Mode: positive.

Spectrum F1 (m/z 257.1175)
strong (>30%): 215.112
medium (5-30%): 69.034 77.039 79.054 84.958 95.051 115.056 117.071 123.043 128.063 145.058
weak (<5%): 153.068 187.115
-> Tentative composition C16H17O3+. Eluted at 5.9 min.

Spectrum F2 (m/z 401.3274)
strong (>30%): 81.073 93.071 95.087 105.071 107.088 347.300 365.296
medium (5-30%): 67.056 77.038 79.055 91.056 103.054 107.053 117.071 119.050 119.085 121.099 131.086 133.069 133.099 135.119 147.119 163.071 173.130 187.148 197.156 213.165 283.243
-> Small ions: 131.086 C10H11+, 117.071 C9H9+, 103.054 C8H7+, 95.087 C7H11+, 93.071 C7H9+, 79.055 C6H7+. Eluted at 5.9 min.

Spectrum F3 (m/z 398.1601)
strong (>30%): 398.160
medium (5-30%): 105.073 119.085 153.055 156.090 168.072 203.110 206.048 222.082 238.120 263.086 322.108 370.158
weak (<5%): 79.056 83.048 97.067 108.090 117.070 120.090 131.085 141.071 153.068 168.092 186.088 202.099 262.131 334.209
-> Small ions: 141.071 C11H9+, 131.085 C10H11+. Eluted at 6.0 min.

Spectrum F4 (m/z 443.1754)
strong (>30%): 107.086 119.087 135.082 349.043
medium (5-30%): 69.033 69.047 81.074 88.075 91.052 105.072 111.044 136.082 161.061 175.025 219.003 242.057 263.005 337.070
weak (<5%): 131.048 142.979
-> Small ions: 107.086 C8H11+, 88.075 C4H10NO+. Eluted at 6.0 min.

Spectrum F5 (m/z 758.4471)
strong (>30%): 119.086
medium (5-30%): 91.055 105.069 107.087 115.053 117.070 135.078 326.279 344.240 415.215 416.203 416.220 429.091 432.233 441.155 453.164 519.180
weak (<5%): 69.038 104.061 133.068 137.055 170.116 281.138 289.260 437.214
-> Small ions: 119.086 C9H11+, 117.070 C9H9+, 107.087 C8H11+, 91.055 C7H7+. Often a marker: 91.055 (benzyl or tropylium); isomers are possible. Eluted at 6.0 min.

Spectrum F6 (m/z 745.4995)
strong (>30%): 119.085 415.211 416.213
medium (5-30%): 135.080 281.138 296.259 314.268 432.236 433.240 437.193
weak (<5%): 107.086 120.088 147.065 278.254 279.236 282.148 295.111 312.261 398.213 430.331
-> Formula candidates: C42H69N2O9+, score 0.08. Small ions: 119.085 C9H11+. Eluted at 6.0 min.

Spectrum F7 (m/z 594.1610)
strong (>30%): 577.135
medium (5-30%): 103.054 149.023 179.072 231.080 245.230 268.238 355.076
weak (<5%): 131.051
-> Formula candidates: C25H33NNaO12S+, score 0.10. Losses from the precursor: NH3 to 577.135. Small ions: 103.054 C8H7+. Eluted at 6.2 min.

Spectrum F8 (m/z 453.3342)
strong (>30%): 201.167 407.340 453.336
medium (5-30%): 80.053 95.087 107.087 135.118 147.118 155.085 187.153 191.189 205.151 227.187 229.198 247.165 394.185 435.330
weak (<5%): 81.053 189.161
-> Composition C30H45O3+; not identified further. A better scan would help confirm this. Much of the strong signal is not assigned to this ion. Eluted at 6.3 min.

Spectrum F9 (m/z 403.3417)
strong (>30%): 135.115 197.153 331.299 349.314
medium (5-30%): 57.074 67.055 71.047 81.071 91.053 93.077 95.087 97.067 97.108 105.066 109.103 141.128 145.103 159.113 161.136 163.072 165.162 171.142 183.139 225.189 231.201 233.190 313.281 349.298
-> Small ions: 81.071 C6H9+, 67.055 C5H7+. Eluted at 6.3 min.

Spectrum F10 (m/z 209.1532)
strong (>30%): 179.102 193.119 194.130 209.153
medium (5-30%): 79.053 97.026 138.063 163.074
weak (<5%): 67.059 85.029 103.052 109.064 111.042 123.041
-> Tentative composition C13H21O2+. This spectrum alone may not be enough to confirm it. Eluted at 6.4 min.

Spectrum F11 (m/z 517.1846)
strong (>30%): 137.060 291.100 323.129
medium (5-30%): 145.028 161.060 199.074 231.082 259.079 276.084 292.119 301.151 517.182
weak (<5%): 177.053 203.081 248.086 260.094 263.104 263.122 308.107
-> C30H29O8+; most likely C30H28O8 as [M+H]+. No structure assigned. Eluted at 6.4 min.
Fragment ions: 137.060 C8H9O2+; 145.028 C9H5O2+; 161.060 C10H9O2+; 199.074 C13H11O2+; 231.082 C17H11O+; 259.079 C11H15O7+; 291.100 C19H15O3+; 323.129 C20H19O4+ (C10H10O4 lost); 517.182 C30H29O8+ (precursor)

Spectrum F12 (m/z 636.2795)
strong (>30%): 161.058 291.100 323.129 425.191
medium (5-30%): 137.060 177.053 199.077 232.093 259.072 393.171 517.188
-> Formula candidates: C33H43NNaO10+, score 0.24. Eluted at 6.4 min.

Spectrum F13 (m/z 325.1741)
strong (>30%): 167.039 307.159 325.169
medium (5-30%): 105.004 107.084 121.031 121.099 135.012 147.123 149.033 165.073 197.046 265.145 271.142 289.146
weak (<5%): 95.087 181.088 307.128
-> Losses from the precursor: 3 H2O to 271.142. Small ions: 147.123 C5H15N4O+, 95.087 C7H11+. Eluted at 6.4 min.

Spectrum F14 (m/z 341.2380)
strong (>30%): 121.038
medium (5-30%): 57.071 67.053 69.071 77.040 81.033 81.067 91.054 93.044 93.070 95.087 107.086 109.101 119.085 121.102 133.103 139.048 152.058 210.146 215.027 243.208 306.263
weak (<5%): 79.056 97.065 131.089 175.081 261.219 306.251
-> Small ions: 121.102 C9H13+, 119.085 C9H11+, 107.086 C8H11+, 95.087 C7H11+, 93.070 C7H9+, 91.054 C7H7+. Eluted at 6.5 min.

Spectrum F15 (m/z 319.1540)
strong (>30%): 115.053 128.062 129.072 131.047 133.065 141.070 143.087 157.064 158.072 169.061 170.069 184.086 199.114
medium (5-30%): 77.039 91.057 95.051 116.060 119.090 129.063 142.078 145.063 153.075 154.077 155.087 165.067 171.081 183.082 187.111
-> C18H23O5+; most likely C18H22O5 as [M+H]+. No structure assigned. Eluted at 6.5 min.
Fragment ions: 77.039 C6H5+; 115.053 C9H7+; 133.065 C9H9O+ (C9H14O4 lost); 141.070 C11H9+ (C7H14O5 lost); 153.075 C5H13O5+ (C13H10 lost); 155.087 C12H11+ (C6H12O5 lost); 157.064 C11H9O+ (C7H14O4 lost); 171.081 C12H11O+ (C6H12O4 lost); 183.082 C13H11O+ (C5H12O4 lost); 187.111 C13H15O+ (C5H8O4 lost)

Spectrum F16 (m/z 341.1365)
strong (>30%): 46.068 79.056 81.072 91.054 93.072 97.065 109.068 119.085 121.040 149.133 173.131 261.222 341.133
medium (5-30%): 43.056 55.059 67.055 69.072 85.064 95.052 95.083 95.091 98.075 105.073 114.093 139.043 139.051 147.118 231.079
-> Composition C18H22NaO5+; not identified further. This ion alone may not settle the call. Much of the strong signal is not assigned to this ion. Eluted at 6.5 min.

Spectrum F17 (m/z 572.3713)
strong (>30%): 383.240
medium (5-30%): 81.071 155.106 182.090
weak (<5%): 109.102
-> Tentative composition C30H55NO7P+. Eluted at 6.6 min.

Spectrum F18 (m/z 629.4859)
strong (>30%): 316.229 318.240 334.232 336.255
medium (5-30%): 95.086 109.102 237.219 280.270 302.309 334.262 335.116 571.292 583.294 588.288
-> Small ions: 109.102 C8H13+, 95.086 C7H11+. Eluted at 6.6 min.

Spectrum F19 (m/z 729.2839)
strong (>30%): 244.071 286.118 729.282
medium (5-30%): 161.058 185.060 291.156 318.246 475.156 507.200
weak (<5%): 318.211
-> Formula candidates: C29H50N2O17P+, score 0.08. Eluted at 6.6 min.

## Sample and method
Source given for the study: unidentified soil organisms
Mass spectrometer: TripleTOF 5600
Method: positive mode, TripleTOF 5600
Material: soil
Dataset: Nitrogen deposition soil samples
Keywords: untargeted soil metabolomics
Repository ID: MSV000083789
